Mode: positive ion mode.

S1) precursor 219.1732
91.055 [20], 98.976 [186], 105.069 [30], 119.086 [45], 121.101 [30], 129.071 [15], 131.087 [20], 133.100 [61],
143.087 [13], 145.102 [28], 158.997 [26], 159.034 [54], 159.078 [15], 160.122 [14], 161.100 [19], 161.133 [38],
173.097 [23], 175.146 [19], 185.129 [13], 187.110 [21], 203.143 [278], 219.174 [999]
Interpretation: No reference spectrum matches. No formula scored well. Low-mass fragments fit 161.133 C12H17+, 145.102 C11H13+, 121.101 C9H13+, 119.086 C9H11+. RT 5.6 min.

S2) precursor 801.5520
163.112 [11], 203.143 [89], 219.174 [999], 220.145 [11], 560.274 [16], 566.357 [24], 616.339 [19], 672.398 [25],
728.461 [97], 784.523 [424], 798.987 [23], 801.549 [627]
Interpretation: Tentatively Irganox 3114, CC(C)(C)c1cc(Cn2c(=O)n(Cc3cc(C(C)(C)C)c(O)c(C(C)(C)C)c3)c(=O)n(Cc3cc(C(C)(C)C)c(O)c(C(C)(C)C)c3)c2=O)cc(C(C)(C)C)c1O (C48H69N3O6, [M+NH4]+). Confidence 0.66. RT 5.6 min.
Peaks: 203.143: C14H19O+; 219.174: C15H23O+; 728.461: C44H62N3O6+ (loss of C4H11N); 784.523: C48H70N3O6+ (loss of NH3); 801.549: C48H73N4O6+ precursor
Candidates for C48H69N3O6 [M+NH4]+, with the chance of each: Irganox 3114, CC(C)(C)c1cc(Cn2c(=O)n(Cc3cc(C(C)(C)C)c(O)c(C(C)(C)C)c3)c(=O)n(Cc3cc(C(C)(C)C)c(O)c(C(C)(C)C)c3)c2=O)cc(C(C)(C)C)c1O 0.66; none of these 0.34

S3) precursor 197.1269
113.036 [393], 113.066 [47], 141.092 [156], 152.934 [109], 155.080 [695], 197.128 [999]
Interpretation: Ion formula probably C10H17N2O2+. This scan alone may not settle the call. RT 5.5 min.

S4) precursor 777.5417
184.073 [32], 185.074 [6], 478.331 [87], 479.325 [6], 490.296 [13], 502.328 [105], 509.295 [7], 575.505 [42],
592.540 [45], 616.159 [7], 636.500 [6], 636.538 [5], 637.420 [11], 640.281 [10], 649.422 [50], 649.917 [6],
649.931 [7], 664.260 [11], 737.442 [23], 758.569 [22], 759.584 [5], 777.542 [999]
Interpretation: A weak lead: PS 34:2, C40H74NO10P, [M+NH4]+. This scan alone may not settle the call. Confidence 0.66. RT 6.2 min.
Peaks: 184.073: C5H15NO4P+; 478.331: C24H49NO6P+; 479.325: C23H48N2O6P+; 490.296: C24H45NO7P+; 502.328: C26H49NO6P+; 592.540: C34H75NO4P+ (loss of C6H3NO6); 637.420: C31H62N2O9P+ (loss of C9H16O); 777.542: C40H78N2O10P+ precursor

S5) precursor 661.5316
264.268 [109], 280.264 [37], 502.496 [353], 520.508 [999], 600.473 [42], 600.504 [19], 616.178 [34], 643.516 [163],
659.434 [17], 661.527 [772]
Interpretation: Likely the lipid PE-Cer 34:1;O2 (C36H73N2O6P, [M+H]+). Confidence 0.73. RT 5.9 min.
Peaks: 264.268: C18H34N+; 502.496: C34H64NO+ (loss of C2H10NO5P); 520.508: C34H66NO2+ (loss of C2H8NO4P); 600.473: C34H67NO5P+ (loss of C2H7NO); 643.516: C36H72N2O5P+ (loss of H2O); 661.527: C36H74N2O6P+ precursor

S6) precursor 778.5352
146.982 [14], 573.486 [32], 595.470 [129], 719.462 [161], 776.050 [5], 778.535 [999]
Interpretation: Ion formula probably C42H78NNaO8P+. Confidence 0.51. RT 5.7 min.
Peaks: 146.982: C2H5NaO4P+; 719.462: C39H69NaO8P+ (loss of C3H9N); 778.535: C42H78NNaO8P+ precursor

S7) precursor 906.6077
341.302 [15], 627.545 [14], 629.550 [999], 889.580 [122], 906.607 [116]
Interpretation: Likely formula C47H85O13P ([M+NH4]+, ion C47H89NO13P+). Confidence 0.82. RT 6.2 min.
Peaks: 629.550: C41H73O4+; 889.580: C47H86O13P+ (loss of NH3); 906.607: C47H89NO13P+ precursor

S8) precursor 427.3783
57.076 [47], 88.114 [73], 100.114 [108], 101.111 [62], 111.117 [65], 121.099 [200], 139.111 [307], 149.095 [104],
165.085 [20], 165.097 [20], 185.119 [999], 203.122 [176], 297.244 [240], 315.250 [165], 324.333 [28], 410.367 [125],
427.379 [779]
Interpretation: The ion is C26H51O4+. This scan alone may not settle the call. RT 5.6 min.

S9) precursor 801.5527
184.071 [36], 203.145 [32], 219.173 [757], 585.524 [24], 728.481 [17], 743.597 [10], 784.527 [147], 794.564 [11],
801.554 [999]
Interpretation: Tentatively Irganox 3114, CC(C)(C)c1cc(Cn2c(=O)n(Cc3cc(C(C)(C)C)c(O)c(C(C)(C)C)c3)c(=O)n(Cc3cc(C(C)(C)C)c(O)c(C(C)(C)C)c3)c2=O)cc(C(C)(C)C)c1O (C48H69N3O6, [M+NH4]+). Confidence 0.64. RT 6.0 min.
Peaks: 184.071: C7H10N3O3+; 219.173: C13H21N3+•; 784.527: C48H70N3O6+ (loss of NH3); 801.554: C48H73N4O6+ precursor
Candidates for C48H69N3O6 [M+NH4]+, with the chance of each: Irganox 3114, CC(C)(C)c1cc(Cn2c(=O)n(Cc3cc(C(C)(C)C)c(O)c(C(C)(C)C)c3)c(=O)n(Cc3cc(C(C)(C)C)c(O)c(C(C)(C)C)c3)c2=O)cc(C(C)(C)C)c1O 0.64; none of these 0.36

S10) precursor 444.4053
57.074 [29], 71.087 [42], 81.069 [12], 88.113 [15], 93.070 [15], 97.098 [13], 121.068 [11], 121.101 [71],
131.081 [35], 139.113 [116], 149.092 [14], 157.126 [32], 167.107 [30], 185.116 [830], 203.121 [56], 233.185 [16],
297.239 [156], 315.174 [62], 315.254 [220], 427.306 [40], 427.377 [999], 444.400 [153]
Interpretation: Likely formula C26H50O4 ([M+NH4]+, ion C26H54NO4+). Class: Fatty Acyls. This scan alone may not settle the call. Confidence 0.87. RT 5.6 min.
Peaks: 71.087: C5H11+; 121.101: C9H13+; 315.254: C18H35O4+ (loss of C8H19N); 427.377: C26H51O4+ (loss of NH3); 444.400: C26H54NO4+ precursor
Candidates for C26H50O4 [M+NH4]+, with the chance of each: Dioctyl sebacate, CCCCCCCCOC(=O)CCCCCCCCC(=O)OCCCCCCCC 0.29; bis(6-methylheptyl) decanedioate, CC(C)CCCCCOC(=O)CCCCCCCCC(=O)OCCCCCC(C)C 0.06; none of these 0.65

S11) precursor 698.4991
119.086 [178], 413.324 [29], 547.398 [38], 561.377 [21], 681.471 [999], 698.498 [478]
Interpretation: Ion formula probably C42H68NO7+. Confidence 0.58. RT 6.1 min.
Peaks: 119.086: C9H11+; 681.471: C42H65O7+ (loss of NH3); 698.498: C42H68NO7+ precursor
Candidates for C42H64O7 [M+NH4]+, with the chance of each: CCCCCCCCCCCCCCCCCC(=O)OCC(O)C1OC(c2ccc(C)c(C)c2)OC2COC(c3ccc(C)c(C)c3)OC21 0.14; none of these 0.86

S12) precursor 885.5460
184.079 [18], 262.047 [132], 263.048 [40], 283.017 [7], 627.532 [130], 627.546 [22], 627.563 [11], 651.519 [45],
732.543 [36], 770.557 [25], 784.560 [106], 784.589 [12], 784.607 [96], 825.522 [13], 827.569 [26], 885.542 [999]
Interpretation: Ion formula probably C45H83NaO13P+. This scan alone may not settle the call. Confidence 0.70. RT 6.0 min.
Peaks: 262.047: C13H10O6+•; 627.532: C39H72NaO4+; 825.522: C43H79NaO11P+ (loss of C2H4O2); 885.542: C45H83NaO13P+ precursor

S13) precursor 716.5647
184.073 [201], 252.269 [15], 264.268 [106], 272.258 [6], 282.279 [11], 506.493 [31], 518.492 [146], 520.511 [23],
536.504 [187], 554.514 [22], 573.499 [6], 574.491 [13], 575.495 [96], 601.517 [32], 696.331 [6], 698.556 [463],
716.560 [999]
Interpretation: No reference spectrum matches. No formula scored well. Precursor loses H2O to 698.556, C6H12O6 to 536.504. RT 5.9 min.

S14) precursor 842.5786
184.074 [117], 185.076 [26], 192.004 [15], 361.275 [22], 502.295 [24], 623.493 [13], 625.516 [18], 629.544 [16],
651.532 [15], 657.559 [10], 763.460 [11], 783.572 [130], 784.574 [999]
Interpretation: Ion formula probably C50H76N5O6+. Another ion of the same compound would help confirm this. Confidence 0.63. RT 5.9 min.
Peaks: 784.574: C48H74N5O4+ (loss of C2H2O2)

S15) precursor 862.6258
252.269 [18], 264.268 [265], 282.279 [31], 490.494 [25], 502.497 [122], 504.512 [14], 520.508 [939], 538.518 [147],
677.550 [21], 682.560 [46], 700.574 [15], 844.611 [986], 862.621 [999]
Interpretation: A weak lead: Hex2Cer 34:1;O2, C46H87NO13, [M+H]+. Confidence 0.67. RT 5.9 min.
Peaks: 264.268: C18H34N+; 502.497: C34H64NO+; 520.508: C34H66NO2+; 538.518: C34H68NO3+; 682.560: C40H76NO7+ (loss of C6H12O6); 844.611: C46H86NO12+ (loss of H2O); 862.621: C46H88NO13+ precursor

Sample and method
Organism or sample type: Homo sapiens
Run details: method: reversed-phase LC-MS, positive mode, QTOF; clinical group: scleroderma, high risk, normal pulmonary pressures; material: plasma; treatment: rest
Title: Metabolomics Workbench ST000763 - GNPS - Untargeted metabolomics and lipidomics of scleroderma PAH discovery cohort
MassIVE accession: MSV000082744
